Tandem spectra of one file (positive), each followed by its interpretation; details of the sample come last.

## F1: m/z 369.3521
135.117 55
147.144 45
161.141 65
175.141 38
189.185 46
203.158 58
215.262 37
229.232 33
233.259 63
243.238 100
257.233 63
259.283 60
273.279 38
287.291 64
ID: The ion is C27H45+. A better scan would help confirm this. Much of the strong signal is not assigned to this ion. Eluted at 28.4 min.

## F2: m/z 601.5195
93.070 16 C7H9+
95.086 56 C7H11+
97.101 17 C7H13+
107.086 16 C8H11+
109.101 41 C8H13+
121.102 30 C9H13+
123.117 23 C9H15+
135.117 27 C10H15+
137.133 11 C10H17+
149.133 16 C11H17+
163.149 11 C12H19+
263.238 18 C18H31O+
265.254 15 C18H33O+
601.521 100 C39H69O4+ precursor
ID: Best ion formula, uncertain: C39H69O4+. (p = 0.85). Eluted at 27.9 min.

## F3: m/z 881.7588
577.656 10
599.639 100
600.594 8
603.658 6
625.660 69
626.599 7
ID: The ion is C55H102NaO6+. A better scan would help confirm this. Eluted at 28.1 min.

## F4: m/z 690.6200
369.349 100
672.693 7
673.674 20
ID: Best ion formula, uncertain: C47H80NO2+. A better scan would help confirm this. Eluted at 28.2 min.

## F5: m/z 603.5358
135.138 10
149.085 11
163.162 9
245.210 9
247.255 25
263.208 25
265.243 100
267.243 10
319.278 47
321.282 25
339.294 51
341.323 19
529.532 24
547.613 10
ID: Best ion formula, uncertain: C39H71O4+. Eluted at 28.3 min.

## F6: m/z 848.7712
549.565 21 C37H73O2+
551.520 75
575.515 100
577.510 14 C36H67NO4+•
603.564 6
831.771 9
ID: The ion is C53H102NO6+. Class: Glycerolipids. A better scan would help confirm this. (p = 0.98). Eluted at 27.8 min.

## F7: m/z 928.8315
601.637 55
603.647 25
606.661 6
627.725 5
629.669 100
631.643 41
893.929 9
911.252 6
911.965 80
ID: The ion is C59H110NO6+. A better scan would help confirm this. Eluted at 28.2 min.

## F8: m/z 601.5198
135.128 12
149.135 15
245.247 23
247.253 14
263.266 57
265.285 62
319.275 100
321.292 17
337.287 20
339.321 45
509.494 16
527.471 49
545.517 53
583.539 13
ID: Best ion formula, uncertain: C39H69O4+. A better scan would help confirm this. Eluted at 27.7 min.

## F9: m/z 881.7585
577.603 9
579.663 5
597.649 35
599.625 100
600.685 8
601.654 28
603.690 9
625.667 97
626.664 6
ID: The ion is C55H102NaO6+. A better scan would help confirm this. Eluted at 28.3 min.

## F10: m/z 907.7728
599.595 4
601.591 5
603.679 8
605.656 6
623.635 62 C41H83O3+
624.606 6
625.647 100
626.570 10
627.649 44 C44H83O+
628.635 4
651.638 7
ID: The ion is C57H104NaO6+. Class: Glycerolipids. A better scan would help confirm this. (p = 0.96). Eluted at 28.3 min.

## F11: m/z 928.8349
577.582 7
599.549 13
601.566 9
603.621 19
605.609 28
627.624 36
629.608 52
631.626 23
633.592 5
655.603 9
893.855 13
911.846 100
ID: Best ion formula, uncertain: C59H110NO6+. Eluted at 28.4 min.

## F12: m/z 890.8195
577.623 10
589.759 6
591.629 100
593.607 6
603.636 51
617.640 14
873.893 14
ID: The ion is C56H108NO6+. A better scan would help confirm this. Eluted at 28.4 min.

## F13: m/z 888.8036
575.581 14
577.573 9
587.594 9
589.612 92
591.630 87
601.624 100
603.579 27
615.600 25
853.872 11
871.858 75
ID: Best ion formula, uncertain: C56H106NO6+. Eluted at 28.1 min.

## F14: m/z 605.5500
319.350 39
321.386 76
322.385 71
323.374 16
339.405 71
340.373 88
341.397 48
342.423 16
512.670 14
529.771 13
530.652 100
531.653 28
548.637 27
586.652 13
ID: The ion is C39H73O4+. A better scan would help confirm this. Eluted at 28.3 min.

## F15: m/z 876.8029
575.579 34 C39H75O2+
577.543 100
579.540 44
603.569 79
859.782 15 C55H103O6+ (NH3 lost)
ID: Best ion formula, uncertain: C55H106NO6+. (p = 0.80). Eluted at 28.4 min.

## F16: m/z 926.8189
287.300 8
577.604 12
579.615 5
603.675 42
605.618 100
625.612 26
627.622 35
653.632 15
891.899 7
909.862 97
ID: Best ion formula, uncertain: C59H108NO6+. Eluted at 28.1 min.

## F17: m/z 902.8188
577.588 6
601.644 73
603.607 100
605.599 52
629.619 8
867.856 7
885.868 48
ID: The ion is C57H108NO6+. A better scan would help confirm this. Eluted at 28.4 min.

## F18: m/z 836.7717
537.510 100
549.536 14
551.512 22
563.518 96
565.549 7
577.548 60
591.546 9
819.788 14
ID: Best ion formula, uncertain: C52H102NO6+. A better scan would help confirm this. Eluted at 28.0 min.

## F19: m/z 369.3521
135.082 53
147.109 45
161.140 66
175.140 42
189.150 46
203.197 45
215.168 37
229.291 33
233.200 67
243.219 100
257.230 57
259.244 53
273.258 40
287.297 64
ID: Best ion formula, uncertain: C27H45+. Much of the strong signal is not assigned to this ion. Eluted at 28.1 min.

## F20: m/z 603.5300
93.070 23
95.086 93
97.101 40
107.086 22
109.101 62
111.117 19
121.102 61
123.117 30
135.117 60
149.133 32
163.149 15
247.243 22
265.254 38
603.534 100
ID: Tentative formulas, best first: C34H71N2O6+ (score 0.32, explains 87%). Low-mass fragments fit 163.149 C12H19+, 149.133 C11H17+, 135.117 C10H15+, 123.117 C9H15+, 121.102 C9H13+, 111.117 C8H15+, 109.101 C8H13+, 107.086 C8H11+, 97.101 C7H13+, 95.086 C7H11+, 93.070 C7H9+. Eluted at 27.7 min.

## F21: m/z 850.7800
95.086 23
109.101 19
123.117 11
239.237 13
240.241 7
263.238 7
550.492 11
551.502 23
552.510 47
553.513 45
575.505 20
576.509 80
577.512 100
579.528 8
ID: The ion is C53H102NO6+. What was isolated is the M+2 isotope of that ion. Eluted at 27.9 min.

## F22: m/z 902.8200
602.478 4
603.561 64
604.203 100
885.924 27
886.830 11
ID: The ion is C57H108NO6+. Much of the strong signal is not assigned to this ion. Eluted at 28.1 min.

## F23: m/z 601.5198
93.070 18 C7H9+
95.086 71 C7H11+
97.101 22 C7H13+
107.086 18 C8H11+
109.102 52 C8H13+
121.102 38 C9H13+
123.117 29 C9H15+
135.117 37 C10H15+
137.133 15 C10H17+
149.133 22 C11H17+
163.149 13 C12H19+
263.238 26 C18H31O+
265.254 22 C18H33O+
601.522 100 C39H69O4+ precursor
ID: Best ion formula, uncertain: C39H69O4+. (p = 0.85). Eluted at 27.7 min.

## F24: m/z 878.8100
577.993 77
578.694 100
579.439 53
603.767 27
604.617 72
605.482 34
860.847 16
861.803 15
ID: Best ion formula, uncertain: C55H106NO6+. What was isolated is the M+2 isotope of that ion. Eluted at 28.1 min.

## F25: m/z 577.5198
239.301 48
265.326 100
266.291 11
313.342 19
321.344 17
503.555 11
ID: The ion is C37H69O4+. A better scan would help confirm this. Much of the strong signal is not assigned to this ion. Eluted at 28.1 min.

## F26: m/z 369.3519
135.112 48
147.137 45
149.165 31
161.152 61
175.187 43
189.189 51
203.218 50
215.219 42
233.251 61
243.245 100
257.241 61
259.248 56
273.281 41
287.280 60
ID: The ion is C27H45+. A better scan would help confirm this. Much of the strong signal is not assigned to this ion. Eluted at 28.2 min.

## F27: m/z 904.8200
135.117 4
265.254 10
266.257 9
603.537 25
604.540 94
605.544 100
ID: Best ion formula, uncertain: C57H108NO6+. What was isolated is the M+2 isotope of that ion. Eluted at 28.2 min.

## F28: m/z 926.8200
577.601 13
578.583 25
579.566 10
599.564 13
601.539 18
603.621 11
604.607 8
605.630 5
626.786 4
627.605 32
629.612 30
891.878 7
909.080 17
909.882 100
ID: Best ion formula, uncertain: C59H108NO6+. A better scan would help confirm this. Eluted at 27.8 min.

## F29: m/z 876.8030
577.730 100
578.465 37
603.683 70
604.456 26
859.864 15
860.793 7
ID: The ion is C55H106NO6+. A better scan would help confirm this. Eluted at 28.1 min.

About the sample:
MS platform: LTQ Velos ETD
Preparation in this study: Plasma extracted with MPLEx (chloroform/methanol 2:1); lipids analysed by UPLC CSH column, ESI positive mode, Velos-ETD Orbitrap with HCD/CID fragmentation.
Run type: pooled QC
Method: LC-MS/MS lipidomics, positive mode
Study: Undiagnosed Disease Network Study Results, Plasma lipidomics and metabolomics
